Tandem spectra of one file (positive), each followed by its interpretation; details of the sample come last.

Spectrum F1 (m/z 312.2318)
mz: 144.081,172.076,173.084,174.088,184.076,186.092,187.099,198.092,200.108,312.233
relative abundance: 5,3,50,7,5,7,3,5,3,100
assignment: C10H10N+,C11H10NO+,C11H11NO+•,-,C12H10NO+,C12H12NO+,-,C13H12NO+,C13H14NO+,C21H30NO+ (precursor)
Annotation: Tentatively CCCCCCCCC=CCc1[nH]c2ccccc2c(=O)c1C or a related isomer (C21H29NO, [M+H]+). Likely class: Quinolines and derivatives. Estimated probability 0.56. RT = 782 s.
Chance of each structure for C21H29NO [M+H]+: CCCCCCCCC=CCc1[nH]c2ccccc2c(=O)c1C 0.56 | CCCCCCCC=CCCc1cc(=O)c2ccccc2n1C (in silico) 0.04 | none of these 0.40

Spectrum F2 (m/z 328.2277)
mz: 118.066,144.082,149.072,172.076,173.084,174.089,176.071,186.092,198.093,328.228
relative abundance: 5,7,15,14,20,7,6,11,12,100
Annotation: Ion formula probably C21H30NO2+. This scan alone may not settle the call. RT = 775 s

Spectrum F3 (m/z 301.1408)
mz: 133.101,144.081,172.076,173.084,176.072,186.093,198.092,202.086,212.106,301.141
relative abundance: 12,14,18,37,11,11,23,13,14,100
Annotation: Reads as calcium adduct ion (CaC10H26N2O4Na+). Estimated probability 0.57. RT = 781 s

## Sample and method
Organism: Burkholderia thailandensis
Mass spectrometer: impact II
Run details: material: bacterial culture extract; extract: ethyl acetate (100%)
Repository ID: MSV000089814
